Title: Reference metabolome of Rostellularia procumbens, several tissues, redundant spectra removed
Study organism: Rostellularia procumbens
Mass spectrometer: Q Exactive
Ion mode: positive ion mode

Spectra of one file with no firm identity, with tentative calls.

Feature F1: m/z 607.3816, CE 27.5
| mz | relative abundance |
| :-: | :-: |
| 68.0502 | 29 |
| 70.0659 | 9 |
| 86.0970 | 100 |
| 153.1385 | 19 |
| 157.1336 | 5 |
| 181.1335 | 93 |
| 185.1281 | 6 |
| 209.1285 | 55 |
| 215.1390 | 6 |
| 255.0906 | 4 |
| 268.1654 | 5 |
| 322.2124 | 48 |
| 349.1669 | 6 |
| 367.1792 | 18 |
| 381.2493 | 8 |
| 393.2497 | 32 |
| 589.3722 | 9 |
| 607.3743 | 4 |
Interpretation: Tentative composition C30H51N6O7+. Estimated probability 0.68.
Peaks: 68.0502: C4H6N+ | 70.0659: C4H8N+ | 86.0970: C5H12N+ | 153.1385: C9H17N2+ | 157.1336: C8H17N2O+ | 181.1335: C10H17N2O+ | 185.1281: C9H17N2O2+ | 209.1285: C11H17N2O2+ | 215.1390: C10H19N2O3+ | 268.1654: C13H22N3O3+ | 322.2124: C17H28N3O3+ | 381.2493: C19H33N4O4+ | 393.2497: C20H33N4O4+ | 589.3722: C30H49N6O6+
Structure candidates for C30H50N6O7 [M+H]+, most likely first: fusahexin, CC(C)CC1NC(=O)C(C)NC(=O)C(CC(C)C)NC(=O)C(CC(C)C)NC(=O)C2CCC3OC(C)C(NC1=O)C(=O)N32, p=10% | CCC(C)C1NC(=O)C2CC=CN2C(=O)C(C(C)O)NC(=O)C(CC(C)C)NC(=O)C(C)NC(=O)C(CC(C)C)NC1=O (in silico), p=7% | none of these, p=83%

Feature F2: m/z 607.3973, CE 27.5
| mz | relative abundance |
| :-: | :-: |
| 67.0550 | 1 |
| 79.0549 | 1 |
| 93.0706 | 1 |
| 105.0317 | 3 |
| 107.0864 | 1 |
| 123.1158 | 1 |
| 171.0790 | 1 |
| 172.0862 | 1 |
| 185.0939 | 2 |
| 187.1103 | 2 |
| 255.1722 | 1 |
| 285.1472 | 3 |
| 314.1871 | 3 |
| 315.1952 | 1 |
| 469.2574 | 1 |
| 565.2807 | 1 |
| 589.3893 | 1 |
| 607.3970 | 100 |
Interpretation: Tentative composition C36H56NaO6+. Estimated probability 0.61.
Peaks: 67.0550: C5H7+ | 79.0549: C6H7+ | 93.0706: C7H9+ | 105.0317: C5H6NaO+ | 107.0864: C8H11+ | 171.0790: C10H12NaO+ | 172.0862: C10H13NaO+• | 185.0939: C11H14NaO+ | 187.1103: C11H16NaO+ | 255.1722: C16H24NaO+ | 285.1472: C16H22NaO3+ | 314.1871: C20H26O3+• | 315.1952: C20H27O3+ | 469.2574: C26H38NaO6+ | 607.3970: precursor

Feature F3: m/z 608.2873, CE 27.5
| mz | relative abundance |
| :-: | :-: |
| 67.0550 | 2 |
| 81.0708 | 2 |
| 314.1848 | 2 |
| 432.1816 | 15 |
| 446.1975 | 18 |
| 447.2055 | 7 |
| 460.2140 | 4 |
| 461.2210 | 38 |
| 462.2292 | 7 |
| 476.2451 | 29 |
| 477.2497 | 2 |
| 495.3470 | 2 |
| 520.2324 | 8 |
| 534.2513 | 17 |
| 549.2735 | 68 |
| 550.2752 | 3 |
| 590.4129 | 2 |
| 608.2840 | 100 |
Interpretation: Precursor loses C5H8O4 to 476.2451, C6H10O4 to 462.2292.

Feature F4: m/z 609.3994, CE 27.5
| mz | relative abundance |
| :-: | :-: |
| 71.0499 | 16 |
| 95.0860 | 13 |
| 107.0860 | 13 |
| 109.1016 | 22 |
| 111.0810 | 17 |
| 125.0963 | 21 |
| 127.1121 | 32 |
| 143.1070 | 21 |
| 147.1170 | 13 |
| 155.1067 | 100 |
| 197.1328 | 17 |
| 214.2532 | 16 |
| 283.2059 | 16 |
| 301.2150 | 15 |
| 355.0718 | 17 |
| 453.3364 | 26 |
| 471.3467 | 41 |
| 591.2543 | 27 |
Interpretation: C34H57O9+; most likely C34H56O9 as [M+H]+. No structure assigned. Estimated probability 0.85.
Peaks: 71.0499: C4H7O+ | 95.0860: C7H11+ | 107.0860: C8H11+ | 109.1016: C8H13+ | 111.0810: C7H11O+ | 125.0963: C8H13O+ | 127.1121: C8H15O+ | 143.1070: C8H15O2+ | 147.1170: C11H15+ | 155.1067: C9H15O2+ | 197.1328: C15H17+ | 283.2059: C20H27O+ | 471.3467: C30H47O4+

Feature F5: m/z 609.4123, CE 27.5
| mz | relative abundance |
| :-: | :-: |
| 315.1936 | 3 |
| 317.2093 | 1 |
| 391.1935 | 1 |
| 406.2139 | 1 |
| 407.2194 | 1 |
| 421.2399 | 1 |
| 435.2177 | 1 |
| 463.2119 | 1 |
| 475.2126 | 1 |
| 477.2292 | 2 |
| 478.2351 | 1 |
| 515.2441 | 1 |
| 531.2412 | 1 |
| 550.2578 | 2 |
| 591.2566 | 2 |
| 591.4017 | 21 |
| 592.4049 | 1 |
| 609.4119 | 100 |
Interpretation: Tentative composition C36H58NaO6+. Estimated probability 0.59.
Peaks: 315.1936: C18H28NaO3+ | 317.2093: C18H30NaO3+ | 407.2194: C24H32NaO4+ | 591.4017: C36H56NaO5+ | 609.4119: precursor

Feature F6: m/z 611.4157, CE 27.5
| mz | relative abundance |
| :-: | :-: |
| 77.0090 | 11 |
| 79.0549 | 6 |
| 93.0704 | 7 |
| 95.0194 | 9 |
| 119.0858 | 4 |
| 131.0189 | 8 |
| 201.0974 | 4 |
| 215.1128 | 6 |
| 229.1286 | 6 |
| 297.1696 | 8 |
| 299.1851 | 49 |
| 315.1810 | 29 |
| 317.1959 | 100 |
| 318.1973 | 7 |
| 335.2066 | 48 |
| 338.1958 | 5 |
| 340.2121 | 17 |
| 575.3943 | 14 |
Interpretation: Precursor loses 2 H2O to 575.3943. Small ions: 93.0704 C7H9+.

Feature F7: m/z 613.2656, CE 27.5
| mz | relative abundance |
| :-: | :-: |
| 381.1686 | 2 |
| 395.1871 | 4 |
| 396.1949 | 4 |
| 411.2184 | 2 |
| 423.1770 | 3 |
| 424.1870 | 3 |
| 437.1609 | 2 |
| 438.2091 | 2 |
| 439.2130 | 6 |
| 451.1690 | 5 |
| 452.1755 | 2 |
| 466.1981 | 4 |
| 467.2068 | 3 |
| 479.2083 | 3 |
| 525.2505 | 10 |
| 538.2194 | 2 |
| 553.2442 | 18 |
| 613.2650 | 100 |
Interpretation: Formula candidates: C34H37N4O7+ (92% of fragment height). Precursor loses C2H4O2 to 553.2442.

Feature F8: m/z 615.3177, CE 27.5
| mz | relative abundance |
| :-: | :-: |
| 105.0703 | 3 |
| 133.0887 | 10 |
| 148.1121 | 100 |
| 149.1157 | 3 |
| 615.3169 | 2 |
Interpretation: Tentative composition C35H43N4O6+. Class: Carboxylic acids and derivatives. Estimated probability 0.73.
Peaks: 148.1121: C10H14N+ | 615.3169: precursor

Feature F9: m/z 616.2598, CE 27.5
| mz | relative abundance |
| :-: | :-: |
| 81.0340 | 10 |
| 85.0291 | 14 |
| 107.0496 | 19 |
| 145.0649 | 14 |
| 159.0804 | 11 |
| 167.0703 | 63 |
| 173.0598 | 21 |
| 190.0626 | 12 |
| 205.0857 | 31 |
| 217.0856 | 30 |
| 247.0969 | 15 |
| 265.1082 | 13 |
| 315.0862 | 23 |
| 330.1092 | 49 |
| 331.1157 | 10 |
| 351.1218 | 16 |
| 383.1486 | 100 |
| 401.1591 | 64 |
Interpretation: C28H42NO14+; most likely C28H38O14 as [M+NH4]+. No structure assigned. Estimated probability 0.95.
Peaks: 81.0340: C5H5O+ | 85.0291: C4H5O2+ | 107.0496: C7H7O+ | 145.0649: C10H9O+ | 159.0804: C11H11O+ | 167.0703: C9H11O3+ | 173.0598: C11H9O2+ | 190.0626: C11H10O3+• | 205.0857: C12H13O3+ | 217.0856: C13H13O3+ | 247.0969: C14H15O4+ | 265.1082: C14H17O5+ | 315.0862: C17H15O6+ | 330.1092: C18H18O6+•

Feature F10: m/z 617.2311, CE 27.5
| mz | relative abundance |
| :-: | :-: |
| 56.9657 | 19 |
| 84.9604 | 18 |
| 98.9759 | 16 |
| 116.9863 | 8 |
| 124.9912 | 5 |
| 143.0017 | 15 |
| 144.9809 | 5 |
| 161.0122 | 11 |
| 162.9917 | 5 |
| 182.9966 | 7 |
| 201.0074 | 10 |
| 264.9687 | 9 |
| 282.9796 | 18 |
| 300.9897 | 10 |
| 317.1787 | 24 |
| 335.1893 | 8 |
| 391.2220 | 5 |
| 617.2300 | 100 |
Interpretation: Not annotated.

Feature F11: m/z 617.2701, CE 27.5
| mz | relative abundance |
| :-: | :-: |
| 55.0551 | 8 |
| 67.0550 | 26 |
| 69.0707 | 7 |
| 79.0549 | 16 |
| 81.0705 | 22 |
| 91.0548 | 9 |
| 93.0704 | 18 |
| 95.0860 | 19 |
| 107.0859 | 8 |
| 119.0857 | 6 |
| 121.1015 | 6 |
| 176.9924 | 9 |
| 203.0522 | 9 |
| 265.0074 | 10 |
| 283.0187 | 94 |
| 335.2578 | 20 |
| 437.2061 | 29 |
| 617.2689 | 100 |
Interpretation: Tentatively the lipid LPI 18:3 (C27H47O12P, [M+Na]+). Estimated probability 0.60.
Peaks: 55.0551: C4H7+ | 67.0550: C5H7+ | 69.0707: C5H9+ | 79.0549: C6H7+ | 81.0705: C6H9+ | 91.0548: C7H7+ | 93.0704: C7H9+ | 95.0860: C7H11+ | 107.0859: C8H11+ | 119.0857: C9H11+ | 121.1015: C9H13+ | 176.9924: C3H7NaO5P+ | 203.0522: C6H12NaO6+ | 283.0187: C6H13NaO9P+ | 335.2578: C21H35O3+ | 437.2061: C21H35NaO6P+ | 617.2689: precursor

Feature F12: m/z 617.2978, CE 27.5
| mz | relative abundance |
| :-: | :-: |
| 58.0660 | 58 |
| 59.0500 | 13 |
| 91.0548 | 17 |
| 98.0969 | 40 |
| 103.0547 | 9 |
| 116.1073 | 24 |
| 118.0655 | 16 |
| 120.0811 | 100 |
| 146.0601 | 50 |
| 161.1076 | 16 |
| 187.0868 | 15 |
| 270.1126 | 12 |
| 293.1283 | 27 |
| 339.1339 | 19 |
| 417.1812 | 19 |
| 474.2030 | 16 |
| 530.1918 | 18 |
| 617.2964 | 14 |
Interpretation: Tentative composition C34H41N4O7+. Estimated probability 0.75.
Peaks: 58.0660: C3H8N+ | 59.0500: C3H7O+ | 91.0548: C7H7+ | 98.0969: C6H12N+ | 103.0547: C8H7+ | 116.1073: C6H14NO+ | 118.0655: C8H8N+ | 120.0811: C8H10N+ | 146.0601: C9H8NO+ | 161.1076: C10H13N2+ | 187.0868: C11H11N2O+ | 270.1126: C16H16NO3+ | 293.1283: C18H17N2O2+ | 339.1339: C19H19N2O4+ | 417.1812: C25H25N2O4+ | 474.2030: C27H28N3O5+ | 530.1918: C29H28N3O7+ | 617.2964: precursor

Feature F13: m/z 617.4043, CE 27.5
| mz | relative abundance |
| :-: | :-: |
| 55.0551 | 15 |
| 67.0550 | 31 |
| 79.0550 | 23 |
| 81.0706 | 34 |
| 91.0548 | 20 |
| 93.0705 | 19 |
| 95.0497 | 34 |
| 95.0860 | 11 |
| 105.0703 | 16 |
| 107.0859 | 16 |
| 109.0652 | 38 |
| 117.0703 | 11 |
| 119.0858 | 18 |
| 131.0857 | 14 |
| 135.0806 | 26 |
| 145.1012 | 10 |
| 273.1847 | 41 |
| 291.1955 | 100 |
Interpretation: Tentative composition C36H57O8+. Estimated probability 0.63.
Peaks: 55.0551: C4H7+ | 67.0550: C5H7+ | 79.0550: C6H7+ | 81.0706: C6H9+ | 91.0548: C7H7+ | 93.0705: C7H9+ | 95.0497: C6H7O+ | 95.0860: C7H11+ | 105.0703: C8H9+ | 107.0859: C8H11+ | 109.0652: C7H9O+ | 117.0703: C9H9+ | 119.0858: C9H11+ | 131.0857: C10H11+ | 135.0806: C9H11O+ | 145.1012: C11H13+ | 273.1847: C18H25O2+ | 291.1955: C18H27O3+

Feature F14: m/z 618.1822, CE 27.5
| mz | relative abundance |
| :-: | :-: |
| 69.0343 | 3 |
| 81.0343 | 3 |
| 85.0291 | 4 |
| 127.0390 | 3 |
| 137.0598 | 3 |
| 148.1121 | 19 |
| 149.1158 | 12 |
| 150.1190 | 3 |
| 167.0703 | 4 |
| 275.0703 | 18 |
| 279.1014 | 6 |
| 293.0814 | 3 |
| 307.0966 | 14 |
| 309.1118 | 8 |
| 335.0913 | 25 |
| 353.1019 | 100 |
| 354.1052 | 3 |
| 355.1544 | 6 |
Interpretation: Tentative composition C29H32NO14+. Estimated probability 0.57.
Peaks: 85.0291: C4H5O2+ | 148.1121: C10H14N+ | 167.0703: C9H11O3+ | 275.0703: C18H11O3+ | 279.1014: C18H15O3+ | 307.0966: C19H15O4+ | 309.1118: C19H17O4+ | 335.0913: C20H15O5+ | 353.1019: C20H17O6+ | 355.1544: C21H23O5+

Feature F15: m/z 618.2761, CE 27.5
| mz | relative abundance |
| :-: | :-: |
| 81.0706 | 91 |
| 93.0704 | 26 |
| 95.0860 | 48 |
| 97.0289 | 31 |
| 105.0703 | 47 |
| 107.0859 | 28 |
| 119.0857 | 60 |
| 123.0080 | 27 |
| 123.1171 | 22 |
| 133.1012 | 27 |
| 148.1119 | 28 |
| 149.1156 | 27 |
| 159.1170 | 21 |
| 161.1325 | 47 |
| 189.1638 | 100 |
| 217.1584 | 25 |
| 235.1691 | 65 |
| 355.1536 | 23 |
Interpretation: Tentative composition C28H44NO14+. Estimated probability 0.59.
Peaks: 81.0706: C6H9+ | 93.0704: C7H9+ | 95.0860: C7H11+ | 97.0289: C5H5O2+ | 105.0703: C8H9+ | 107.0859: C8H11+ | 119.0857: C9H11+ | 123.1171: C9H15+ | 133.1012: C10H13+ | 148.1119: C10H14N+ | 159.1170: C12H15+ | 161.1325: C12H17+ | 189.1638: C14H21+ | 217.1584: C15H21O+ | 235.1691: C15H23O2+

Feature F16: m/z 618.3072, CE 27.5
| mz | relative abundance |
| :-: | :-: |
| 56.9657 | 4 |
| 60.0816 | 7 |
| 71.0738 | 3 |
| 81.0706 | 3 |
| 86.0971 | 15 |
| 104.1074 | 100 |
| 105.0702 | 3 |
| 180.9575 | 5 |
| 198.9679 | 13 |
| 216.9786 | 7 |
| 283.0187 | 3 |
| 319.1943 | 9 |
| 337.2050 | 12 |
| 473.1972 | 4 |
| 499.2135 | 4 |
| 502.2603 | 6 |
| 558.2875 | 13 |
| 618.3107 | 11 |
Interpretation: Precursor loses C2H4O2 to 558.2875. Small ions: 104.1074 C5H14NO+. Often a marker: 104.1074 (choline); isomers are possible.

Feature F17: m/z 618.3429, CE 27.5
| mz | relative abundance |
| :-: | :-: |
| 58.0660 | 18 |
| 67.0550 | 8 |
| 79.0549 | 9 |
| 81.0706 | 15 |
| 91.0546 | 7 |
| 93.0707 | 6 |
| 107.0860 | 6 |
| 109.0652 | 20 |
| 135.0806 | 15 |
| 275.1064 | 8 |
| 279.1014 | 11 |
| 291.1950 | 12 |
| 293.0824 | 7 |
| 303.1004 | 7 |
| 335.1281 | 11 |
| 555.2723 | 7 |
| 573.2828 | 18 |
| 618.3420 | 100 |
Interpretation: Small ions: 135.0806 C9H11O+, 109.0652 C7H9O+, 107.0860 C8H11+, 91.0546 C7H7+. Often a marker: 91.0546 (benzyl or tropylium); isomers are possible.

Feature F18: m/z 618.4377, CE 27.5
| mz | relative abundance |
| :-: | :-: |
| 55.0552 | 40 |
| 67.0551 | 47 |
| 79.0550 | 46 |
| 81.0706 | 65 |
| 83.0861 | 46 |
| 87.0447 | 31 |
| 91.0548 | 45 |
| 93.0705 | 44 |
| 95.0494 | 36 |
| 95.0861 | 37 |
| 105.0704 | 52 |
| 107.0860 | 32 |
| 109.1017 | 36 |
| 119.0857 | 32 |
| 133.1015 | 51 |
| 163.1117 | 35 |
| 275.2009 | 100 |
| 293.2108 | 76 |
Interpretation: C36H60NO7+; most likely C36H56O7 as [M+NH4]+. No structure assigned. Estimated probability 0.82.
Peaks: 55.0552: C4H7+ | 67.0551: C5H7+ | 79.0550: C6H7+ | 81.0706: C6H9+ | 83.0861: C6H11+ | 87.0447: C4H7O2+ | 91.0548: C7H7+ | 93.0705: C7H9+ | 95.0494: C6H7O+ | 95.0861: C7H11+ | 105.0704: C8H9+ | 107.0860: C8H11+ | 109.1017: C8H13+ | 119.0857: C9H11+ | 133.1015: C10H13+ | 163.1117: C11H15O+ | 275.2009: C18H27O2+ | 293.2108: C18H29O3+

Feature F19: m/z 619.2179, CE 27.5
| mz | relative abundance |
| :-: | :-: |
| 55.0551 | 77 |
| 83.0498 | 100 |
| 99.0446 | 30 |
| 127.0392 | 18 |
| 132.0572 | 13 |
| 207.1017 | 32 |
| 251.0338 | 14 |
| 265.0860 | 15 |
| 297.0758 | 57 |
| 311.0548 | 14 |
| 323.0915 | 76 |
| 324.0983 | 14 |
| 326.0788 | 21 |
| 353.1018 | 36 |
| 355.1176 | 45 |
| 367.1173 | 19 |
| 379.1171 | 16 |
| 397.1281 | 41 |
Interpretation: Small ions: 127.0392 C6H7O3+, 99.0446 C5H7O2+.

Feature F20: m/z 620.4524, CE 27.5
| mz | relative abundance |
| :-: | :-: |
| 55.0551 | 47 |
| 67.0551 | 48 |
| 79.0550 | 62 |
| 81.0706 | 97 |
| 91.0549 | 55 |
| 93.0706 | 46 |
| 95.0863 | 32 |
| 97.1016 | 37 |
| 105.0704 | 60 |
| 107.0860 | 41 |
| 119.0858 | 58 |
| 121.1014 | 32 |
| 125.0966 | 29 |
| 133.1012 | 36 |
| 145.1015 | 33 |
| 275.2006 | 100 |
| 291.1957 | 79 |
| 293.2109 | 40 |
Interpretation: C36H62NO7+; most likely C36H58O7 as [M+NH4]+. No structure assigned. Estimated probability 0.86.
Peaks: 55.0551: C4H7+ | 67.0551: C5H7+ | 79.0550: C6H7+ | 81.0706: C6H9+ | 91.0549: C7H7+ | 93.0706: C7H9+ | 95.0863: C7H11+ | 97.1016: C7H13+ | 105.0704: C8H9+ | 107.0860: C8H11+ | 119.0858: C9H11+ | 121.1014: C9H13+ | 125.0966: C8H13O+ | 133.1012: C10H13+ | 145.1015: C11H13+ | 275.2006: C18H27O2+ | 291.1957: C18H27O3+ | 293.2109: C18H29O3+

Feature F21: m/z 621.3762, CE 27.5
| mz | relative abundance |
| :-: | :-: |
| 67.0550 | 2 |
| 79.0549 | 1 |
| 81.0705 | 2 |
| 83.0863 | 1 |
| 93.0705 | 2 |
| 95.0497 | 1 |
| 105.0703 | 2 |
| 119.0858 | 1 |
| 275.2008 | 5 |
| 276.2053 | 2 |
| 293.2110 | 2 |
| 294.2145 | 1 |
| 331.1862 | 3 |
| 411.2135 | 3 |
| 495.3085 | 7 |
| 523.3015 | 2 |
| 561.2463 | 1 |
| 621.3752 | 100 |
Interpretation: Small ions: 119.0858 C9H11+, 105.0703 C8H9+, 95.0497 C6H7O+.

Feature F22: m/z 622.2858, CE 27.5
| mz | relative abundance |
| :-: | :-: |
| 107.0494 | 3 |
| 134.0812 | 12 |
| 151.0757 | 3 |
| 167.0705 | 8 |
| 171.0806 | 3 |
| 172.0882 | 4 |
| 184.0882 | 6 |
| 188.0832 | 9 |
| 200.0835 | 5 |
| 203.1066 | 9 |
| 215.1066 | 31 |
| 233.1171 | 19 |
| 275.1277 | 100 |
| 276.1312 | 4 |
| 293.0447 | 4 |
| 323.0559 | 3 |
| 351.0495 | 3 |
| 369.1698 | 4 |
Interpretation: Formula candidates: C31H44NO12+ (93% of fragment height). Assuming C31H44NO12+: assigned ions: 293.0447 C17H9O5+, 275.1277 C16H19O4+, 233.1171 C14H17O3+, 215.1066 C14H15O2+, 203.1066 C13H15O2+, 167.0705 C9H11O3+.

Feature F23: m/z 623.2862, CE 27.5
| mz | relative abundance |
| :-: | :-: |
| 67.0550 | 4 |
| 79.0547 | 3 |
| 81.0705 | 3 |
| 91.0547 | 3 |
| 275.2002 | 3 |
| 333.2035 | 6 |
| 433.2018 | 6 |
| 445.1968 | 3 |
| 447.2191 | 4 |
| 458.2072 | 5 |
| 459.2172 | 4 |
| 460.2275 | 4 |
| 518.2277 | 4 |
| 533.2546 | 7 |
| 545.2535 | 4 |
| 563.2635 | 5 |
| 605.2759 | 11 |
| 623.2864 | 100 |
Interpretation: Tentative composition C36H39N4O6+. Estimated probability 0.63.
Peaks: 67.0550: C5H7+ | 79.0547: C6H7+ | 81.0705: C6H9+ | 91.0547: C7H7+ | 275.2002: C18H27O2+ | 447.2191: C29H27N4O+ | 458.2072: C27H28N3O4+ | 460.2275: C32H30NO2+ | 518.2277: C29H32N3O6+ | 533.2546: C33H33N4O3+ | 545.2535: C31H35N3O6+• | 605.2759: C36H37N4O5+ | 623.2864: precursor

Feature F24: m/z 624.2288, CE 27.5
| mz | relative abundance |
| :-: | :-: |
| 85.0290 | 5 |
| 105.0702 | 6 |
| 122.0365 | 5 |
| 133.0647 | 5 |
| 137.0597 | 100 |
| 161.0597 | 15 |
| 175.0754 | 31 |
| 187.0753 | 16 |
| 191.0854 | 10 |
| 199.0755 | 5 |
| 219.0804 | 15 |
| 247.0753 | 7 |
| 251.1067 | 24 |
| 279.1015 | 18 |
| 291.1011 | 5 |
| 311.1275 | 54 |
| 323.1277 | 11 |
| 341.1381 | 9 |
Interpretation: C29H38NO14+; most likely C29H34O14 as [M+NH4]+. No structure assigned. Estimated probability 0.88.
Peaks: 85.0290: C4H5O2+ | 105.0702: C8H9+ | 133.0647: C9H9O+ | 137.0597: C8H9O2+ | 161.0597: C10H9O2+ | 175.0754: C11H11O2+ | 187.0753: C12H11O2+ | 191.0854: C15H11+ | 199.0755: C13H11O2+ | 219.0804: C16H11O+ | 247.0753: C17H11O2+ | 251.1067: C17H15O2+ | 279.1015: C18H15O3+ | 291.1011: C19H15O3+ | 311.1275: C19H19O4+ | 323.1277: C20H19O4+ | 341.1381: C20H21O5+
Structure candidates for C29H34O14 [M+NH4]+, most likely first: COc1cc(C2Oc3c(OC)cc(C=CCOC4OC(COC(=O)CC(=O)O)C(O)C(O)C4O)cc3C2CO)ccc1O (in silico), p=10% | none of these, p=90%

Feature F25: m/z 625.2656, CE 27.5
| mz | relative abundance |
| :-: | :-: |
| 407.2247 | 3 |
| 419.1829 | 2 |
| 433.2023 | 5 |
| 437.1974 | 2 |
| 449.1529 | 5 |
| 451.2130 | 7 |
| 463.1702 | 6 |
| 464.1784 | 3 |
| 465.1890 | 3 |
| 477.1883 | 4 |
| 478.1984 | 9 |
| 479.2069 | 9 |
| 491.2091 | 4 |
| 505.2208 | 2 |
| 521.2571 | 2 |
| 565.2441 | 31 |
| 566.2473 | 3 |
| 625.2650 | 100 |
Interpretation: C35H37N4O7+; most likely C35H36N4O7 as [M+H]+. No structure assigned. Estimated probability 0.74.
Peaks: 419.1829: C21H27N2O7+ | 449.1529: C33H21O2+ | 478.1984: C26H28N3O6+ | 491.2091: C30H27N4O3+ | 565.2441: C33H33N4O5+ | 625.2650: precursor
Structure candidates for C35H36N4O7 [M+H]+, most likely first: CC1=C(CCC(=O)O)C2=CC3=NC(=Cc4[nH]c(c(=C(C)O)c4C)=CC4=NC(=CC1=N2)C(CCC(=O)O)=C4C)C(C)=C3CCC(=O)O, p=11% | none of these, p=89%
